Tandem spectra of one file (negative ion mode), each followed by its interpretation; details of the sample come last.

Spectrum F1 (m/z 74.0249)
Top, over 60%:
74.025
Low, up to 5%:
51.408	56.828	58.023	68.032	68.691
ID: The ion is C2H4NO2-. May be an in-source fragment. RT = 8.1 min Collision energy 40.

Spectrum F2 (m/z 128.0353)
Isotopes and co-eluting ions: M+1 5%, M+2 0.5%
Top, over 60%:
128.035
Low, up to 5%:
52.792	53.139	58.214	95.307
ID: Tentative composition C5H6NO3-. This scan alone may not settle the call. RT = 7.8 min Collision energy 40.

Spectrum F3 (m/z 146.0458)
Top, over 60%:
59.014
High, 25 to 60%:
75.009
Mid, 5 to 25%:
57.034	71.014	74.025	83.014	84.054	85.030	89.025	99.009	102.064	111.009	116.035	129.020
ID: C5H8NO4-; most likely C5H9NO4 as [M-H]-. No structure assigned. Estimated probability 0.89. The spectrum may be mixed. RT = 8.1 min Collision energy 40.
Peak formulas, by exact mass: 57.034 = C3H5O- (loss of C2H3NO3); 59.014 = C2H3O2- (loss of C3H5NO2); 71.014 = C3H3O2- (loss of C2H5NO2); 74.025 = C2H4NO2- (loss of C3H4O2); 75.009 = C2H3O3- (loss of C3H5NO); 83.014 = C4H3O2- (loss of CH5NO2); 85.030 = C4H5O2- (loss of CH3NO2); 89.025 = C3H5O3- (loss of C2H3NO); 99.009 = C4H3O3- (loss of CH5NO); 111.009 = C5H3O3- (loss of H2O + NH3); 116.035 = C4H6NO3- (loss of CH2O); 129.020 = C5H5O4- (loss of NH3)

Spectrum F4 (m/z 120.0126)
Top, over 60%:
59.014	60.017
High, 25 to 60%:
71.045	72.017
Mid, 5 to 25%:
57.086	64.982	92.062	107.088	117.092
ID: Tentative composition C3H6NO2S-. The spectrum may be mixed. RT = 8.1 min Collision energy 40.

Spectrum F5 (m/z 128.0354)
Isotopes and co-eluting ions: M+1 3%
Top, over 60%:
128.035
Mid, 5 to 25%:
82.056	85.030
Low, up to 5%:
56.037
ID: Tentative composition C5H6NO3-. Estimated probability 0.52. RT = 8.8 min Collision energy 40.
Peak formulas, by exact mass: 85.030 = C4H5O2- (loss of HNCO); 128.035 = precursor

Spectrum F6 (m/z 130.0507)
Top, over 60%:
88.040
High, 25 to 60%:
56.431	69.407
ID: The ion is C5H8NO3-. This scan alone may not settle the call. Estimated probability 0.97. The spectrum may be mixed. RT = 9.7 min Collision energy 40.
Peak formulas, by exact mass: 88.040 = C3H6NO2- (loss of C2H2O)

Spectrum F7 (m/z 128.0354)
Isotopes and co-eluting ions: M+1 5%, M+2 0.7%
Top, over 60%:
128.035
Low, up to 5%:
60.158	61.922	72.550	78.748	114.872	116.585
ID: Tentative composition C5H6NO3-. This scan alone may not settle the call. RT = 9.0 min Collision energy 40.

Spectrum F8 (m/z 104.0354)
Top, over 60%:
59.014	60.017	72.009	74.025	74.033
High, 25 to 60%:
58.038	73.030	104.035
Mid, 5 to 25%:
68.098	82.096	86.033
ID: Mass differences fit CH2O to 74.025, CH4O to 72.009, CH3NO to 59.014. Small ions: 74.025 C2H4NO2-, 73.030 C3H5O2-, 72.009 C2H2NO2-, 59.014 C2H3O2-. Formula: undetermined. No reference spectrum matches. The spectrum may be mixed. RT = 7.6 min Collision energy 40.

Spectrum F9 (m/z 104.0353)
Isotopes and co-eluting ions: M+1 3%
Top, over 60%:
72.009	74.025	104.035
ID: Likely SERINE, NC(CO)C(=O)O or a close isomer (C3H7NO3, [M-H]-). Class: Carboxylic acids and derivatives. Estimated probability 0.70. RT = 8.9 min Collision energy 40.
Chance of each structure for C3H7NO3 [M-H]-: SERINE, NC(CO)C(=O)O (40%); 2,3-dihydroxypropanamide, NC(=O)C(O)CO (5%); not listed (55%)
Peak formulas, by exact mass: 72.009 = C2H2NO2- (loss of CH4O); 74.025 = C2H4NO2- (loss of CH2O); 104.035 = precursor

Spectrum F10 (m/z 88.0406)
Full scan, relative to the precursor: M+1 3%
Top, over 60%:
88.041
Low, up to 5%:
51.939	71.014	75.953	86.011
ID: Tentative composition C3H6NO2-. RT = 9.6 min Collision energy 40.

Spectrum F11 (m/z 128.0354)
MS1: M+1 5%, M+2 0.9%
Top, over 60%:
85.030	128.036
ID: The ion is C5H6NO3-. Estimated probability 1.00. RT = 8.2 min Collision energy 40.
Peak formulas, by exact mass: 85.030 = C4H5O2- (loss of HNCO); 128.036 = precursor

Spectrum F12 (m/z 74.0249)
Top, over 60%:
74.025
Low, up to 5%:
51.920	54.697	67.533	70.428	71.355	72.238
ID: The ion is C2H4NO2-. May be an in-source fragment. RT = 7.5 min Collision energy 40.

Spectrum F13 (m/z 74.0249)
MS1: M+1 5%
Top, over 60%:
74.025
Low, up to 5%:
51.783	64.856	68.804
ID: The ion is C2H4NO2-. May be an in-source fragment. RT = 7.7 min Collision energy 40.

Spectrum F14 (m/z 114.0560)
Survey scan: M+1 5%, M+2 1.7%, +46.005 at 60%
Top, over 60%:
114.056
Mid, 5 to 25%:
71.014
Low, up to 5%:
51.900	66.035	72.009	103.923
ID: C5H8NO2-; most likely C5H9NO2 as [M-H]-. No structure assigned. Estimated probability 0.89. RT = 8.8 min Collision energy 40.
Peak formulas, by exact mass: 66.035 = C4H4N- (loss of CH4O2); 71.014 = C3H3O2- (loss of C2H5N); 72.009 = C2H2NO2- (loss of C3H6); 114.056 = precursor

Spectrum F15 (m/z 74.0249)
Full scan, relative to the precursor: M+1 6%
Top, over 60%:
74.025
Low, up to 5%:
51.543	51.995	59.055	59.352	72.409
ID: The ion is C2H4NO2-. May be an in-source fragment. RT = 9.4 min Collision energy 40.

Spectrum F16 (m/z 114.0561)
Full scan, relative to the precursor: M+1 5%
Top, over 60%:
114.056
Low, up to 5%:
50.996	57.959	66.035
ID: Tentative composition C5H8NO2-. RT = 8.1 min Collision energy 40.

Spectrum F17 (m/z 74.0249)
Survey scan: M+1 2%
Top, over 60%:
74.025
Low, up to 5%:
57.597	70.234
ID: The ion is C2H4NO2-. May be an in-source fragment. RT = 9.0 min Collision energy 40.

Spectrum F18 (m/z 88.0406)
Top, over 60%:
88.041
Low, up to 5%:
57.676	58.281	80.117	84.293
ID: Tentative composition C3H6NO2-. This scan alone may not settle the call. RT = 9.8 min Collision energy 40.

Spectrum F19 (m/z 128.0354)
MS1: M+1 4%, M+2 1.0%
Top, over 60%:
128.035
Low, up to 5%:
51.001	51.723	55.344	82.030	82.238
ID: The ion is C5H6NO3-. This scan alone may not settle the call. RT = 7.5 min Collision energy 40.

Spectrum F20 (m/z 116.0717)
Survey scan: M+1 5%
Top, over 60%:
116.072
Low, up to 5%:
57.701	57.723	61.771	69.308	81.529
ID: The ion is C5H10NO2-. This scan alone may not settle the call. RT = 7.8 min Collision energy 40.

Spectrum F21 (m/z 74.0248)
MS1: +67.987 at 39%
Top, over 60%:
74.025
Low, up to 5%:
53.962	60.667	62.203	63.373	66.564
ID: Tentative composition C2H4NO2-. May be an in-source fragment. RT = 9.6 min Collision energy 40.

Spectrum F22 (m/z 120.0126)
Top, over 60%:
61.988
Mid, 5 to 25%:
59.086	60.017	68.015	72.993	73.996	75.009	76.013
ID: Formula: undetermined. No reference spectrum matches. The spectrum may be mixed. RT = 7.4 min Collision energy 40.

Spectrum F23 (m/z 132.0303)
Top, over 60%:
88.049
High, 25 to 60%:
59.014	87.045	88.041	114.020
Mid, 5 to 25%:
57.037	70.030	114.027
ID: The ion is C4H6NO4-. The spectrum may be mixed. RT = 8.0 min Collision energy 40.

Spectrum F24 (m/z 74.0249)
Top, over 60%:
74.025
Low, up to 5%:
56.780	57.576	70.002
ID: The ion is C2H4NO2-. May be an in-source fragment. RT = 9.2 min Collision energy 40.

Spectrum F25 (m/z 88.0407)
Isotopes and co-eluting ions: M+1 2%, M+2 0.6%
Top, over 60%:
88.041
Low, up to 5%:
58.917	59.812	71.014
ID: Tentative composition C3H6NO2-. RT = 9.2 min Collision energy 40.

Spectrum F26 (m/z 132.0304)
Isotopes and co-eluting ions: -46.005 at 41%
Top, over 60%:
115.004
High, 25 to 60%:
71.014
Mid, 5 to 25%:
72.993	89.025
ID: Mass differences fit NH3 to 115.004. Small ions: 115.004 C4H3O4-, 89.025 C3H5O3-, 72.993 C2HO3-, 71.014 C3H3O2-. Formula: undetermined. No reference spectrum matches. RT = 8.7 min Collision energy 40.

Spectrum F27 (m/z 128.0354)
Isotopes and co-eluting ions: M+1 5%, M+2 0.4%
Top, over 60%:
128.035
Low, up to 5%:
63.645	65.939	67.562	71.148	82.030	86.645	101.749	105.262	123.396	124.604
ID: The ion is C5H6NO3-. This scan alone may not settle the call. RT = 7.6 min Collision energy 40.

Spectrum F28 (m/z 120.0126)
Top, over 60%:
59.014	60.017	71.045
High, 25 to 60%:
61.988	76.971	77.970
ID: Tentative composition C3H6NO2S-. This scan alone may not settle the call. RT = 8.9 min Collision energy 40.

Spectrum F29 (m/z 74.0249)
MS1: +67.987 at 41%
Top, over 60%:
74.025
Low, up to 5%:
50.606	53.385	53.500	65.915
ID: Tentative composition C2H4NO2-. May be an in-source fragment. RT = 9.8 min Collision energy 40.

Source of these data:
Sample origin: Mus musculus
Instrument: Thermo Q Exactive Orbitrap
Study design: Tests whether myeloid arginase-1 activity drives arginine depletion in the pancreatic tumor microenvironment. Orthotopic pancreatic tumors were grown in myeloid Arg1 knockout mice versus floxed controls, or in mice given the arginase inhibitor CB-1158 versus vehicle. Amino acids in tumor interstitial fluid were measured.
Material: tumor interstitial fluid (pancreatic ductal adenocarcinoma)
Treatment: vehicle (saline, oral gavage)
Time: 2 hours after treatment
Run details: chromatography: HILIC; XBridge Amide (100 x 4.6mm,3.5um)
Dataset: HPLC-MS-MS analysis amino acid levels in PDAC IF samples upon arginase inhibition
